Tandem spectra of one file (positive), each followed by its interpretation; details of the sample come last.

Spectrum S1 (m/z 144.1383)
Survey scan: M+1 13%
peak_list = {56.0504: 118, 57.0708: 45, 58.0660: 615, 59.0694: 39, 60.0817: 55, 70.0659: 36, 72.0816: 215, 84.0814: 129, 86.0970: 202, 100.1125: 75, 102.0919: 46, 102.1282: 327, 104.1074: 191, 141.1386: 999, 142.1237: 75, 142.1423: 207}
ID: Ion C8H18NO+, likely [M+H]+ of C8H17NO; structure open. RT = 746 s CE 30.
Peaks: 56.0504 C3H6N+ (loss of C5H12O) | 57.0708 C4H9+ (loss of C4H9NO) | 58.0660 C3H8N+ (loss of C5H10O) | 60.0817 C3H10N+ (loss of C5H8O) | 72.0816 C4H10N+ (loss of C4H8O) | 84.0814 C5H10N+ (loss of C3H8O) | 86.0970 C5H12N+ (loss of C3H6O) | 100.1125 C6H14N+ (loss of C2H4O) | 102.0919 C5H12NO+ (loss of C3H6) | 102.1282 C6H16N+ (loss of C2H2O) | 104.1074 C5H14NO+ (loss of C3H4)

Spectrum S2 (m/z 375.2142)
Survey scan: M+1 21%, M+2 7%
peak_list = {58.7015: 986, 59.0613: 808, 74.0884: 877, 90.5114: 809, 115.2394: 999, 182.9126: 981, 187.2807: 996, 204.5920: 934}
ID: The ion is C17H36KO6+. Another ion of the same compound would help confirm this. Much of the strong signal is not assigned to this ion. RT = 747 s CE 30.

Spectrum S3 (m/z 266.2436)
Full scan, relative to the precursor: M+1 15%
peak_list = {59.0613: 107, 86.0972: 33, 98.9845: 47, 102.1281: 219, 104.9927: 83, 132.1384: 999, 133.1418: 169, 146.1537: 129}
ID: Fragments with one fitting formula: 132.1384 C7H18NO+, 102.1281 C6H16N+. RT = 759 s CE 30.

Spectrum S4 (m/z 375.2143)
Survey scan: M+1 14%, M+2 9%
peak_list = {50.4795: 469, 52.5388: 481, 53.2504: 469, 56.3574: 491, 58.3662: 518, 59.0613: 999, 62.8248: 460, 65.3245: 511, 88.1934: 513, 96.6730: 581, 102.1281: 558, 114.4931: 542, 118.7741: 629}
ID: The ion is C17H36KO6+. Another ion of the same compound would help confirm this. Much of the strong signal is not assigned to this ion. RT = 759 s CE 30.

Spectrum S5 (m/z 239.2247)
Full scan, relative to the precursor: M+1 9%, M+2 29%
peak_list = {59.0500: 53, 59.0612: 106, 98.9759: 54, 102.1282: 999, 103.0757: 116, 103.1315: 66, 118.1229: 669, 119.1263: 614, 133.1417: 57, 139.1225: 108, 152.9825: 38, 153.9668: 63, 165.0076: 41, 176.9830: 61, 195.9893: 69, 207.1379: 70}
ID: Fragments with one fitting formula: 102.1282 C6H16N+, 59.0612 C2H7N2+. RT = 761 s CE 30.

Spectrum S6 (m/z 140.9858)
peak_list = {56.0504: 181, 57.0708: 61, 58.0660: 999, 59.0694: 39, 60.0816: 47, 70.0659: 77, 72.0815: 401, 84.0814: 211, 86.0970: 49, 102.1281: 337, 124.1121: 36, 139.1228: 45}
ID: Unknown. The spectrum may be mixed. RT = 761 s CE 30.

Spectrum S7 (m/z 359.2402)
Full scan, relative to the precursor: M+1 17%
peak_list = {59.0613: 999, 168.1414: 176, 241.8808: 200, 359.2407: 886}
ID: The ion is C17H36NaO6+. Another ion of the same compound would help confirm this. Much of the strong signal is not assigned to this ion. RT = 762 s CE 30.

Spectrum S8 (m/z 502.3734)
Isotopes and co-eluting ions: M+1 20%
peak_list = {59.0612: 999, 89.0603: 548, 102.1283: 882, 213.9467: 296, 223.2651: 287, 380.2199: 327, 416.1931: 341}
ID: Tentative composition C27H52NO7+. A better scan would help confirm this. Much of the strong signal is not assigned to this ion. RT = 763 s CE 30.

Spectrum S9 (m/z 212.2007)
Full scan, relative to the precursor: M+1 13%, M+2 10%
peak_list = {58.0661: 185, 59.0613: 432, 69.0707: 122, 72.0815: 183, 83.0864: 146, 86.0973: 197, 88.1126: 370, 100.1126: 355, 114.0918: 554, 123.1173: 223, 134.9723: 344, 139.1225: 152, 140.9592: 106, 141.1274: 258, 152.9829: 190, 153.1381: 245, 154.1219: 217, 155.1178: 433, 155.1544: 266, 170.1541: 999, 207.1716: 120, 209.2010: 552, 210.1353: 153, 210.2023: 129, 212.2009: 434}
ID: Ion C13H26NO+, likely [M+H]+ of C13H25NO; structure open. RT = 764 s CE 30.
Peaks: 58.0661 C3H8N+ | 69.0707 C5H9+ | 72.0815 C4H10N+ | 83.0864 C6H11+ | 86.0973 C5H12N+ | 88.1126 C5H14N+ | 100.1126 C6H14N+ | 114.0918 C6H12NO+ (loss of C7H14) | 123.1173 C9H15+ (loss of C4H11NO) | 141.1274 C9H17O+ (loss of C4H9N) | 170.1541 C10H20NO+ (loss of C3H6) | 212.2009 C13H26NO+ precursor

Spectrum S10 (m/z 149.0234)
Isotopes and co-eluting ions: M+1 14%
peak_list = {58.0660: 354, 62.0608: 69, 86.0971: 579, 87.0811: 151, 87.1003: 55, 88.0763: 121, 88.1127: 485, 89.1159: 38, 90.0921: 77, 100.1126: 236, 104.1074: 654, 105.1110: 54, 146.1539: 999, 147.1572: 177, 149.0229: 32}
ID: Not annotated. RT = 764 s CE 30.

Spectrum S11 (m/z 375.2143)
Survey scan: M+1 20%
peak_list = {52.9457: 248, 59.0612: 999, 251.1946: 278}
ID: Tentative composition C17H36KO6+. Another ion of the same compound would help confirm this. Much of the strong signal is not assigned to this ion. RT = 785 s CE 30.

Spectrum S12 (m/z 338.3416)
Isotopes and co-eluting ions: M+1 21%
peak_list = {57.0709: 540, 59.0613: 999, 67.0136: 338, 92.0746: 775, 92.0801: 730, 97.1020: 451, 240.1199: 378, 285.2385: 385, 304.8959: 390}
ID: Tentative composition C22H44NO+. Much of the strong signal is not assigned to this ion. RT = 790 s CE 30.

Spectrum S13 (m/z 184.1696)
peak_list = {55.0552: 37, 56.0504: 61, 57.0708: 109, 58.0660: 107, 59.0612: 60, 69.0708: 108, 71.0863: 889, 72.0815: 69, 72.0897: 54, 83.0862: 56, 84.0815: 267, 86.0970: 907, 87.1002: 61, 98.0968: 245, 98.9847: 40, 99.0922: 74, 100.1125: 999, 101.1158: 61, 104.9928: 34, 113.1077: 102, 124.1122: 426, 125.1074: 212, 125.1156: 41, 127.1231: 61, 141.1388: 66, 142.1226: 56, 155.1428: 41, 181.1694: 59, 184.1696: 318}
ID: Ion C11H22NO+, likely [M+H]+ of C11H21NO; structure open. The spectrum may be mixed. RT = 792 s CE 30.
Peaks: 56.0504 C3H6N+ | 57.0708 C4H9+ | 58.0660 C3H8N+ | 69.0708 C5H9+ | 71.0863 C5H11+ | 72.0815 C4H10N+ | 83.0862 C6H11+ | 84.0815 C5H10N+ | 86.0970 C5H12N+ (loss of C6H10O) | 98.0968 C6H12N+ (loss of C5H10O) | 100.1125 C6H14N+ (loss of C5H8O) | 124.1122 C8H14N+ (loss of C3H8O) | 142.1226 C8H16NO+ (loss of C3H6) | 155.1428 C10H19O+ (loss of CH3N) | 184.1696 C11H22NO+ precursor

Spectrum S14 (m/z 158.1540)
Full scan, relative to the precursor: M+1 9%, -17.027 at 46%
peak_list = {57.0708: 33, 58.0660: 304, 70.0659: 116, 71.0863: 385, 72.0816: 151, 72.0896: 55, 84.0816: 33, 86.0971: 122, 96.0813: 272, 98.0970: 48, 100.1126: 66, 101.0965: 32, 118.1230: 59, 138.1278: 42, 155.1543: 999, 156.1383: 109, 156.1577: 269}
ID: Ion C9H20NO+, likely [M+H]+ of C9H19NO; structure open. RT = 795 s CE 30.

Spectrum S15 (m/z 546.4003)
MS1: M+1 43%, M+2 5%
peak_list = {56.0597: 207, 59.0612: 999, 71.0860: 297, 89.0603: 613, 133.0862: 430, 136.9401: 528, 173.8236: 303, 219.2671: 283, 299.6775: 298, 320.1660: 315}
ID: Tentative composition C29H56NO8+. The call may need more than this one scan. Much of the strong signal is not assigned to this ion. RT = 797 s CE 30.

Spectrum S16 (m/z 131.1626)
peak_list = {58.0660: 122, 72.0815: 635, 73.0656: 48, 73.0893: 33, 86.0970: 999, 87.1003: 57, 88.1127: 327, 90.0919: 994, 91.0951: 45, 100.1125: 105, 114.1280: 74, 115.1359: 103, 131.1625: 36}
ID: The ion is C8H20N+. The selected precursor is its M+1 isotope peak. The spectrum may be mixed. RT = 800 s CE 30.

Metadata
Organism or sample type: Homo sapiens
Instrument: Thermo Q Exactive Orbitrap
Material: cultured cells
Strain: mobilized peripheral blood CD34+ cells
Run details: chromatography: Reversed phase; ACQUITY UPLC HSS T3 (150 x 2.1mm,1.8um); group: mPB-CD34+
Dataset: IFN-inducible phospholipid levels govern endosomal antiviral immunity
